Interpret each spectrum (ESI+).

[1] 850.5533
peak 86.0951 I=139
peak 100.0191 I=72
peak 131.9425 I=81
peak 146.9835 I=141 C4H4O4P+
peak 184.0739 I=1000
peak 185.0811 I=121 C9H13O4+
peak 186.0823 I=67
peak 188.0108 I=87
peak 201.1276 I=71 C14H17O+
peak 214.1801 I=73 C12H24NO2+
peak 219.1486 I=72
peak 268.0002 I=94
peak 269.0079 I=81
peak 284.0035 I=70
peak 377.1179 I=78
peak 578.5792 I=85
peak 599.5002 I=70
peak 601.5074 I=70
peak 723.4906 I=189
peak 766.5738 I=107
peak 782.5673 I=586
peak 782.7029 I=68
peak 783.5685 I=136
peak 790.5341 I=79 C43H78NNaO8P+
peak 792.5914 I=110
peak 808.0002 I=157
peak 809.0179 I=95
peak 848.6434 I=100
-> Tentative composition C45H82NNaO10P+. Another ion of the same compound would help confirm this. Estimated probability 0.51. Eluted at 9.3 min.

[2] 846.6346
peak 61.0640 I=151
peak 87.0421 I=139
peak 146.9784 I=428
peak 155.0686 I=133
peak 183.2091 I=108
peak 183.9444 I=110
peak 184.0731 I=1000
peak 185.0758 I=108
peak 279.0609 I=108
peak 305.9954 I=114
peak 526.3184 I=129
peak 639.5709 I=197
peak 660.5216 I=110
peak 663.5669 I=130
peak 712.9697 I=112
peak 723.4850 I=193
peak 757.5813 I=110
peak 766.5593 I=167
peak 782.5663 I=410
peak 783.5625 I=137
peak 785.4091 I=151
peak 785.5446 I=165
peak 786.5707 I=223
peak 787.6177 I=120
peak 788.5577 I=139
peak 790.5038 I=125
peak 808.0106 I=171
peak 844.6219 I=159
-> Tentative composition C50H89NO7P+. A better scan would help confirm this. Eluted at 9.1 min.

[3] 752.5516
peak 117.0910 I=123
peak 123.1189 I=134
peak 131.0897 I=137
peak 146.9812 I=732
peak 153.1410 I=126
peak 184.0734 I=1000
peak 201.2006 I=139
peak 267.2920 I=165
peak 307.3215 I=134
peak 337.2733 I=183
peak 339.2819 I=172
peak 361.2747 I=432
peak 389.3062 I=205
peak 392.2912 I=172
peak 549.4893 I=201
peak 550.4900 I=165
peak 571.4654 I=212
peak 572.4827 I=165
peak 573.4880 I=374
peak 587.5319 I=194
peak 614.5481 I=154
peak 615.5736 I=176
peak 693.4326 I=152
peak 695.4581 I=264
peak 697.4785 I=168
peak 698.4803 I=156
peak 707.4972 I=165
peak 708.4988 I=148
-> Mass differences fit C2H7N to 707.4972. Candidate ion formulas, none certain: C41H80NNaO7P+, score 0.11. Eluted at 8.7 min.

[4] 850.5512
peak 86.0988 I=118
peak 111.1163 I=125 C8H15+
peak 130.9921 I=89
peak 146.9833 I=94 C4H4O4P+
peak 147.0168 I=125
peak 164.9933 I=91
peak 172.1449 I=91
peak 184.0729 I=1000
peak 184.0996 I=89
peak 186.0779 I=120
peak 255.2215 I=120
peak 284.0078 I=96
peak 327.2124 I=106 C25H27+
peak 540.8104 I=91
peak 575.4995 I=116 C37H67O4+
peak 577.5350 I=103
peak 597.2472 I=108
peak 667.5941 I=109
peak 724.4943 I=186
peak 724.5304 I=89
peak 757.6855 I=92
peak 782.5646 I=465
peak 783.5610 I=130
peak 791.5804 I=133
peak 792.4672 I=89
peak 792.5856 I=111
peak 846.6462 I=171
peak 848.6423 I=111
-> Tentative composition C47H81NO10P+. The call may need more than this one scan. Estimated probability 0.52. Eluted at 9.6 min.

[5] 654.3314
peak 111.1162 I=30
peak 124.0892 I=32
peak 147.1165 I=58 C11H15+
peak 148.1166 I=30
peak 185.9286 I=40
peak 189.1655 I=51
peak 226.9595 I=34
peak 337.0246 I=89
peak 338.0267 I=49
peak 379.7707 I=31
peak 393.0862 I=214 C15H23O8P2+
peak 440.4583 I=30
peak 469.1188 I=54 C21H27O8P2+
peak 482.9179 I=39
peak 525.1785 I=217 C25H35O8P2+
peak 525.2742 I=32
peak 526.1796 I=70
peak 527.3486 I=67
peak 528.3541 I=30
peak 581.0106 I=32
peak 581.2426 I=1000 C29H43O8P2+
peak 582.2458 I=424
peak 582.3588 I=35
peak 582.7140 I=39
peak 583.2454 I=72
peak 637.3046 I=482 C33H51O8P2+
peak 638.3077 I=298
peak 639.3232 I=69
-> Tentative composition C33H54NO8P2+. The call may need more than this one scan. Estimated probability 0.61. Eluted at 8.6 min.
Candidates for C33H50O8P2 [M+NH4]+, with the chance of each: CC(C)(C)c1ccc(OP2(=O)OCC3(CO2)COP(=O)(Oc2ccc(C(C)(C)C)cc2C(C)(C)C)OC3)c(C(C)(C)C)c1 (0.30) | something else (0.70)

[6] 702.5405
peak 90.0687 I=77
peak 93.0704 I=53 C7H9+
peak 104.1037 I=67
peak 107.0841 I=54
peak 115.0779 I=60
peak 135.1125 I=53
peak 137.0651 I=66
peak 144.8793 I=53
peak 177.1149 I=125
peak 184.0726 I=1000
peak 185.0768 I=81
peak 185.1542 I=54 C11H21O2+
peak 217.1139 I=65
peak 221.0833 I=55
peak 238.2248 I=58
peak 292.0537 I=54
peak 332.9474 I=52
peak 337.2741 I=85 C21H37O3+
peak 339.2894 I=246 C21H39O3+
peak 365.2516 I=66
peak 375.1901 I=57
peak 503.3428 I=58
peak 504.3423 I=54 C26H51NO6P+
peak 522.5352 I=52
peak 535.0237 I=52
peak 559.3659 I=61
peak 561.5192 I=91
peak 579.2966 I=55
-> Tentative composition C39H77NO7P+. Estimated probability 0.76. Eluted at 7.7 min.

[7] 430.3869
peak 81.0667 I=64
peak 85.0266 I=63
peak 90.9765 I=63
peak 95.0852 I=90 C7H11+
peak 106.0476 I=79
peak 108.9184 I=80
peak 109.0948 I=89
peak 125.0942 I=89
peak 126.0520 I=53
peak 132.9994 I=54
peak 135.1146 I=58
peak 156.0303 I=68
peak 158.0181 I=51
peak 188.0650 I=114
peak 203.0007 I=50
peak 231.9215 I=79
peak 243.0443 I=88
peak 266.0064 I=59
peak 267.2691 I=69 C18H35O+
peak 283.2637 I=49 C18H35O2+
peak 308.3084 I=66
peak 309.9302 I=59
peak 311.2943 I=1000 C20H39O2+
peak 312.2948 I=290
peak 313.2953 I=142
peak 321.1663 I=53
peak 343.2214 I=61
peak 428.1990 I=51
-> Tentative composition C25H52NO4+. A better scan would help confirm this. Estimated probability 0.80. Eluted at 7.7 min.

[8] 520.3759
peak 84.0799 I=82 C5H10N+
peak 98.9780 I=99
peak 119.0461 I=82
peak 123.1146 I=84
peak 135.1264 I=95
peak 140.9440 I=80
peak 142.0246 I=112
peak 184.0711 I=90
peak 213.1224 I=114
peak 218.0875 I=85
peak 219.2133 I=80
peak 271.3213 I=94
peak 282.2813 I=92
peak 307.3289 I=85
peak 348.3602 I=1000 C24H46N+
peak 349.3623 I=368
peak 350.3663 I=142
peak 366.3719 I=429 C24H48NO+
peak 367.3763 I=159
peak 409.2489 I=102
peak 446.3412 I=141 C24H49NO4P+
peak 447.3482 I=171
peak 465.3618 I=85
peak 501.4358 I=121
peak 503.3964 I=89
peak 504.3647 I=95
peak 506.0671 I=82
peak 520.3805 I=238 C27H55NO6P+ (precursor)
-> Tentative composition C27H55NO6P+. Estimated probability 0.74. Eluted at 8.3 min.

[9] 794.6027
peak 86.0982 I=67
peak 93.0704 I=56 C7H9+
peak 97.1013 I=51 C7H13+
peak 121.0958 I=41
peak 124.9987 I=40 C2H6O4P+
peak 125.1299 I=41
peak 146.9783 I=65
peak 148.8639 I=41
peak 184.0735 I=1000
peak 185.0768 I=55
peak 264.1393 I=39
peak 264.2653 I=40
peak 307.9843 I=40
peak 344.7335 I=42
peak 383.8961 I=41
peak 571.7852 I=49
peak 587.5239 I=46
peak 605.5541 I=40
peak 610.5385 I=44
peak 719.0067 I=43
peak 723.2025 I=39
peak 726.5262 I=39
peak 733.5129 I=171
peak 734.5081 I=111
peak 735.5184 I=69
peak 791.5646 I=74
peak 792.5862 I=128
peak 794.5965 I=132 C46H85NO7P+ (precursor)
-> Probably PC O-38:5, C46H84NO7P, as [M+H]+. Estimated probability 0.74. Eluted at 8.0 min.

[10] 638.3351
peak 159.0808 I=76 C11H11O+
peak 175.0151 I=65 C6H8O4P+
peak 193.0419 I=64
peak 213.1669 I=77
peak 215.1437 I=86 C15H19O+
peak 223.0509 I=236
peak 225.0589 I=42
peak 243.1767 I=45
peak 271.2054 I=300 C19H27O+
peak 272.2110 I=63
peak 279.1136 I=375
peak 280.1146 I=123
peak 297.1249 I=43 C15H22O4P+
peak 335.1764 I=272
peak 336.1775 I=141
peak 355.2657 I=63
peak 397.0634 I=56
peak 433.1563 I=51
peak 453.1219 I=268 C21H27O7P2+
peak 454.1280 I=77
peak 509.1861 I=1000 C25H35O7P2+
peak 510.1852 I=224
peak 511.1954 I=51
peak 565.2469 I=341 C29H43O7P2+
peak 566.2491 I=96
peak 567.2480 I=76
peak 621.3091 I=522 C33H51O7P2+
peak 622.3111 I=273
-> Tentative composition C33H54NO7P2+. Estimated probability 0.58. Eluted at 9.7 min.
Candidates for C33H50O7P2 [M+NH4]+, with the chance of each: CC(C)(C)c1ccc(OP2OCC3(CO2)COP(=O)(Oc2ccc(C(C)(C)C)cc2C(C)(C)C)OC3)c(C(C)(C)C)c1 (0.12) | something else (0.88)

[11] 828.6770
peak 86.0965 I=126 C5H12N+
peak 109.8916 I=59
peak 127.0092 I=64
peak 146.9807 I=49
peak 166.1724 I=57
peak 184.0731 I=1000
peak 185.0770 I=99
peak 301.2016 I=60
peak 427.7142 I=47
peak 439.2449 I=56
peak 442.3459 I=49
peak 469.2635 I=48
peak 625.6024 I=51
peak 630.6243 I=57
peak 649.5236 I=107
peak 732.5074 I=48
peak 756.1533 I=52
peak 756.5553 I=78
peak 757.5411 I=65
peak 766.5731 I=62
peak 767.5733 I=52
peak 768.4863 I=48
peak 768.5744 I=58
peak 770.5861 I=50
peak 773.5168 I=51
peak 792.5767 I=90
peak 826.5787 I=49
peak 826.6618 I=49
-> Tentative composition C48H95NO7P+. A better scan would help confirm this. Estimated probability 0.72. Eluted at 8.9 min.

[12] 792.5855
peak 95.0872 I=35
peak 104.1078 I=49 C5H14NO+
peak 135.1201 I=37
peak 137.9509 I=38
peak 158.0208 I=36
peak 175.7972 I=36
peak 184.0735 I=1000
peak 185.0767 I=153
peak 186.0777 I=53
peak 195.0073 I=40
peak 292.3187 I=37
peak 295.1158 I=36
peak 337.2736 I=55 C21H37O3+
peak 339.2932 I=56
peak 344.3423 I=36
peak 459.2444 I=37
peak 587.5375 I=45 C39H71O3+
peak 605.5513 I=75 C39H73O4+
peak 608.5807 I=35
peak 725.4335 I=38
peak 731.4908 I=100
peak 732.5035 I=41
peak 733.5109 I=117
peak 734.5164 I=62 C42H73NO7P+
peak 735.5125 I=36
peak 788.6224 I=36
peak 790.5894 I=54
peak 792.5867 I=130 C46H83NO7P+ (precursor)
-> Probably PC O-38:6, C46H82NO7P, as [M+H]+. Estimated probability 0.74. Eluted at 8.0 min.

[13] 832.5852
peak 59.8952 I=113
peak 86.0969 I=198 C5H12N+
peak 146.9813 I=102
peak 149.1308 I=107
peak 154.9720 I=115
peak 184.0730 I=1000
peak 185.0748 I=240
peak 186.0750 I=85
peak 205.1394 I=89
peak 261.1303 I=97
peak 274.9680 I=83
peak 284.0040 I=83
peak 492.4795 I=91 C32H62NO2+
peak 566.4357 I=91 C33H61NO4P+
peak 649.5057 I=193
peak 651.5253 I=89
peak 651.5546 I=93
peak 687.1658 I=99
peak 745.4897 I=91
peak 767.5664 I=97
peak 774.5264 I=89
peak 775.5270 I=93 C45H76O8P+
peak 777.5272 I=96
peak 808.5851 I=91
peak 809.5701 I=94
peak 822.7457 I=85
peak 828.6819 I=107
peak 832.5810 I=174 C48H83NO8P+ (precursor)
-> C48H83NO8P+; most likely C48H82NO8P as [M+H]+. No structure assigned. Estimated probability 0.73. Eluted at 9.5 min.

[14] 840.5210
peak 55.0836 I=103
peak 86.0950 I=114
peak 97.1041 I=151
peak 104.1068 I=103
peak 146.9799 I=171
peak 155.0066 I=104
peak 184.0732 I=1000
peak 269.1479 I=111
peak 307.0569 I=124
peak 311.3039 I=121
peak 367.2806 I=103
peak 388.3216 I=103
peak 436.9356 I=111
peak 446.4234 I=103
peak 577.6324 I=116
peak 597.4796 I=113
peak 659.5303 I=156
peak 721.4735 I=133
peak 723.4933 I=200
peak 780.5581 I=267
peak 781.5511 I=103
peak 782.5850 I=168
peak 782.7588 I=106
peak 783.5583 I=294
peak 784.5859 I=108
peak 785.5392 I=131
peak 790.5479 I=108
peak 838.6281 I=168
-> Low-mass fragments fit 104.1068 C5H14NO+. Eluted at 8.8 min.

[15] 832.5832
peak 123.0506 I=158
peak 132.9882 I=136
peak 144.9320 I=148
peak 146.9831 I=328 C4H4O4P+
peak 162.9568 I=156
peak 176.0766 I=172
peak 184.0728 I=1000
peak 185.0789 I=232
peak 334.2329 I=139
peak 341.3170 I=239
peak 508.8886 I=141
peak 623.1888 I=139
peak 627.5298 I=232
peak 647.4897 I=141
peak 649.5132 I=577
peak 649.6101 I=132
peak 650.5195 I=404
peak 651.5225 I=160
peak 651.5731 I=165
peak 653.5386 I=179
peak 698.3475 I=175
peak 707.4866 I=234 C40H70NO7P+•
peak 766.5724 I=227 C44H81NO7P+
peak 773.5068 I=344 C45H74O8P+
peak 774.5143 I=270 C45H75O8P+•
peak 775.5085 I=134
peak 776.5266 I=184 C44H75NO8P+
peak 832.5795 I=737 C48H83NO8P+ (precursor)
-> C48H83NO8P+; most likely C48H82NO8P as [M+H]+. No structure assigned. Estimated probability 0.74. Eluted at 8.4 min.

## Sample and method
Organism or sample type: Homo sapiens
Mass spectrometer: maXis
Material: sputum
Method: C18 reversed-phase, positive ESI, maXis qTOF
Title: Cross Sectional CF Sputum Samples
Keywords: cystic fibrosis, sputum
